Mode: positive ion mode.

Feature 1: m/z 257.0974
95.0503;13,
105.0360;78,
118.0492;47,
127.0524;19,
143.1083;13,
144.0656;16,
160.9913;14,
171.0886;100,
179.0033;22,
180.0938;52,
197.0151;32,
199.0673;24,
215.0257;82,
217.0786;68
Likely metal adduct ion. It comes off at 61 s.

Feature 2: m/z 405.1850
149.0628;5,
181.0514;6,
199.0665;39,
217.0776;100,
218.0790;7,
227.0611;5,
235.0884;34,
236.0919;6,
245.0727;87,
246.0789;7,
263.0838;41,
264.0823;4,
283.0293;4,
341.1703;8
Formula candidates: C21H29N2O4S+ 0.56. If right, neutral C21H28N2O4S, [M+H]+. If C21H29N2O4S+: main product ions: 341.1703 C20H25N2OS+, 263.0838 C13H15N2O2S+, 235.0884 C12H15N2OS+, 149.0628 C6H13O2S+. It comes off at 61 s.

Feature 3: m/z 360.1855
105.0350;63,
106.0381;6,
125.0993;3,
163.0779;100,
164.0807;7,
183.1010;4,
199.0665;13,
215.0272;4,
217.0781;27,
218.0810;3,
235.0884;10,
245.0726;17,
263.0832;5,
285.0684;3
Best ion formula, uncertain: C20H26NO5+. This scan alone may not settle the call. Much of the strong signal is not assigned to this ion. It comes off at 63 s.

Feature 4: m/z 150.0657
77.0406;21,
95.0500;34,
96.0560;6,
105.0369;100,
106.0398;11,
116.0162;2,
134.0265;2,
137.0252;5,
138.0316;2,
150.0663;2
Likely formula C7H7N3O ([M+H]+, ion C7H8N3O+). Much of the strong signal is not assigned to this ion. It comes off at 68 s.

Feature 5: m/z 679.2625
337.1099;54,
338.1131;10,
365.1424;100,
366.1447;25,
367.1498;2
Formula candidates: C33H43O15+ 0.36. It comes off at 74 s.

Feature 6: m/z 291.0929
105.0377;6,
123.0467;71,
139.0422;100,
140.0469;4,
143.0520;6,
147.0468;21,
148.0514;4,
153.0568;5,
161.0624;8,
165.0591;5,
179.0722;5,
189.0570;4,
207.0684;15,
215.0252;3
Formula candidates: C13H15N4O2S+ 0.08. It comes off at 97 s.

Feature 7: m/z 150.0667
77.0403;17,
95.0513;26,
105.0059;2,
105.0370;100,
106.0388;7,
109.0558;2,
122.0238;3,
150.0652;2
Best ion formula, uncertain: C7H8N3O+. This scan alone may not settle the call. Much of the strong signal is not assigned to this ion. It comes off at 99 s.

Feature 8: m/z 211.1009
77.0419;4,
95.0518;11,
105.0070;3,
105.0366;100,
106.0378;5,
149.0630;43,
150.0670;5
Formula candidates: C8H19O4S+ 0.09. It comes off at 102 s.

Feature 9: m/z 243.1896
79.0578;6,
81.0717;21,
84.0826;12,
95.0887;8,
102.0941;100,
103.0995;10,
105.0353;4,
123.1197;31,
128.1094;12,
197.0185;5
Low-mass fragments fit 84.0826 C5H10N+, 81.0717 C6H9+. It comes off at 113 s.

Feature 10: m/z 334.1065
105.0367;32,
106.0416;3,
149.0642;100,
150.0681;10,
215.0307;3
Best ion formula, uncertain: C14H21ClNO6+. Much of the strong signal is not assigned to this ion. It comes off at 128 s.

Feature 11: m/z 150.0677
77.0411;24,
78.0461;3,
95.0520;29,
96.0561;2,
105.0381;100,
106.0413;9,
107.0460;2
Best ion formula, uncertain: C7H8N3O+. This scan alone may not settle the call. Much of the strong signal is not assigned to this ion. It comes off at 130 s.

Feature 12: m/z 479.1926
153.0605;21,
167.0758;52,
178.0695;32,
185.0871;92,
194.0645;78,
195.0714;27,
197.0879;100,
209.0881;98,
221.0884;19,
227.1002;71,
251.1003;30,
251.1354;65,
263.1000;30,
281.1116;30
Formula candidates: C25H27N4O6+ 0.10. It comes off at 151 s.

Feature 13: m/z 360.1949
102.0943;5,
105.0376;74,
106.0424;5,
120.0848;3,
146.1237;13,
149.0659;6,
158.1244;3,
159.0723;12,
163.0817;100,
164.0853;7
The ion is C16H30N3O4S+. This scan alone may not settle the call. Much of the strong signal is not assigned to this ion. It comes off at 168 s.

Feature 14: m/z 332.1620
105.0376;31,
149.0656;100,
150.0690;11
Best ion formula, uncertain: C16H27ClNO4+. This scan alone may not settle the call. Much of the strong signal is not assigned to this ion. It comes off at 170 s.

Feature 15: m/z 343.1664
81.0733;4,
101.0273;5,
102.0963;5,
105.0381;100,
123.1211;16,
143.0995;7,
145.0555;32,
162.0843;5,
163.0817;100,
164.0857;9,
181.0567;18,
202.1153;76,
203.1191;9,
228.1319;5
Best ion formula, uncertain: C19H23N2O4+. This scan alone may not settle the call. Much of the strong signal is not assigned to this ion. It comes off at 174 s.

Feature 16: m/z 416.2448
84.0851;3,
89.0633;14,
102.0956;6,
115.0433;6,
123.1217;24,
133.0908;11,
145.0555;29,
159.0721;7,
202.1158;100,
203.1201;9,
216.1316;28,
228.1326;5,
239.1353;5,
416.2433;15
Best ion formula, uncertain: C24H34NO5+. The call may need more than this one scan. Much of the strong signal is not assigned to this ion. It comes off at 179 s.

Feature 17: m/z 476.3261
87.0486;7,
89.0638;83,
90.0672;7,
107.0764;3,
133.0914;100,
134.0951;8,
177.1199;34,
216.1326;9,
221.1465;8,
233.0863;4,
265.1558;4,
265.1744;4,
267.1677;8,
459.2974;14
Best ion formula, uncertain: C24H46NO8+. The call may need more than this one scan. Much of the strong signal is not assigned to this ion. It comes off at 186 s.

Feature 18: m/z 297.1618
183.0886;23,
191.0945;19,
199.0848;21 = C12H11N2O+ (C6H10O lost),
209.1049;18,
211.0845;84 = C13H11N2O+ (C5H10O lost),
212.0888;14,
219.0903;34 = C15H11N2+ (C3H10O2 lost),
223.0844;33 = C14H11N2O+ (C4H10O lost),
223.1219;19 = C15H15N2+ (C3H6O2 lost),
233.1064;29 = C16H13N2+ (C2H8O2 lost),
237.1011;100 = C15H13N2O+ (C3H8O lost),
238.1062;20,
261.1375;28 = C18H17N2+ (2 H2O lost),
279.1503;27 = C18H19N2O+ (H2O lost)
Best ion formula, uncertain: C18H21N2O2+. This scan alone may not settle the call. It comes off at 194 s.

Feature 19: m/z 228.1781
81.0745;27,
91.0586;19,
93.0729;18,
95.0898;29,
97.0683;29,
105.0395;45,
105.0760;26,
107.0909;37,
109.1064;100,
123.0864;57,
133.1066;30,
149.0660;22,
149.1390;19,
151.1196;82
Low-mass fragments fit 149.1390 C5H17N4O+. It comes off at 201 s.

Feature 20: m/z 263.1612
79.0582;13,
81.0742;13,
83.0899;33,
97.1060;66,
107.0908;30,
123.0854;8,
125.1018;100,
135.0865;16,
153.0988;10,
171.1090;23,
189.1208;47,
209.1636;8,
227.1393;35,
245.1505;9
Best ion formula, uncertain: C16H23O3+. The call may need more than this one scan. Much of the strong signal is not assigned to this ion. It comes off at 206 s.

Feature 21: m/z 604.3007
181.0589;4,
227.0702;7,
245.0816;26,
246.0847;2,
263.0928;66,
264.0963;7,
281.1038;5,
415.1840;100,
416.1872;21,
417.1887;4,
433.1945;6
Formula candidates: C28H46NO13+ 0.09. It comes off at 213 s.

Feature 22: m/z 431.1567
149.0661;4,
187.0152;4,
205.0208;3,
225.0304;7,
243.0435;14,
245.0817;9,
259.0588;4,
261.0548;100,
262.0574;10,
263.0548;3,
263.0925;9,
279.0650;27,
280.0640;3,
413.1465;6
Formula candidates: C20H23N4O7+ 0.49. It comes off at 213 s.

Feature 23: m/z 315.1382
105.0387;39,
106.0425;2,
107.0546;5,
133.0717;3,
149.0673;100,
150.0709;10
Formula candidates: C14H23N2O4S+ 0.15. It comes off at 219 s.

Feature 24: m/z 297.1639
105.0392;33,
179.0110;31,
181.0756;25 = C12H9N2+ (C6H12O2 lost),
197.0227;58,
199.0868;44 = C12H11N2O+ (C6H10O lost),
209.1060;25 = C14H13N2+ (C4H8O2 lost),
211.0856;80 = C13H11N2O+ (C5H10O lost),
215.0341;94,
219.0919;47 = C15H11N2+ (C3H10O2 lost),
223.0873;70 = C14H11N2O+ (C4H10O lost),
237.1031;100 = C15H13N2O+ (C3H8O lost),
238.1079;27,
247.0990;26,
279.1513;42 = C18H19N2O+ (H2O lost)
Likely formula C18H20N2O2 ([M+H]+, ion C18H21N2O2+). It comes off at 225 s.

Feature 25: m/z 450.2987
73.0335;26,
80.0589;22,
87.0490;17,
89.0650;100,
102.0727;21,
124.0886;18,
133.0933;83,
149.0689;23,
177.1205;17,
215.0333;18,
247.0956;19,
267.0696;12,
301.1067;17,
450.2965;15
Unknown. It comes off at 228 s.

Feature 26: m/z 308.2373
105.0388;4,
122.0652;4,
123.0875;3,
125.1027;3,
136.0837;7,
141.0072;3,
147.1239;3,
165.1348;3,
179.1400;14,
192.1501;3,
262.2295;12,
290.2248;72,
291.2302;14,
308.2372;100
Mass differences fit H2O to 290.2248, CH2O2 to 262.2295. Formula candidates: C17H30N3O2+ 0.13. It comes off at 255 s.

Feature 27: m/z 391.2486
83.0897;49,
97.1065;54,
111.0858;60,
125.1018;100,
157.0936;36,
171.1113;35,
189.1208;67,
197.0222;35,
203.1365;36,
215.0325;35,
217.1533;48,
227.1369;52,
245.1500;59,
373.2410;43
Best ion formula, uncertain: C21H36NaO5+. Another ion of the same compound would help confirm this. Much of the strong signal is not assigned to this ion. It comes off at 266 s.

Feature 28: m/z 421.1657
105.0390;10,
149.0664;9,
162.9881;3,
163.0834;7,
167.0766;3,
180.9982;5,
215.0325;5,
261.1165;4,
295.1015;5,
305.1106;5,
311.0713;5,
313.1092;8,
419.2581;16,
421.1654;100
Best ion formula, uncertain: C23H26NaO6+. Another ion of the same compound would help confirm this. It comes off at 271 s.

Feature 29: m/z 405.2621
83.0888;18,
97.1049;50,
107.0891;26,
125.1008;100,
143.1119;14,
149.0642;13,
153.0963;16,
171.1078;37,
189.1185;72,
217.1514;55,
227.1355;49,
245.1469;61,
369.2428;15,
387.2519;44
Best ion formula, uncertain: C24H37O5+. This scan alone may not settle the call. Much of the strong signal is not assigned to this ion. It comes off at 282 s.

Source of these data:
Source: Homo sapiens
Instrument: maXis
Preparation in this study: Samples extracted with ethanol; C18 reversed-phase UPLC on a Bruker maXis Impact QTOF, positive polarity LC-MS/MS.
Material: oral cavity swab
Clinical group: healthy late preterm infant
Method: C18 RP-UPLC maXis Impact positive mode
MassIVE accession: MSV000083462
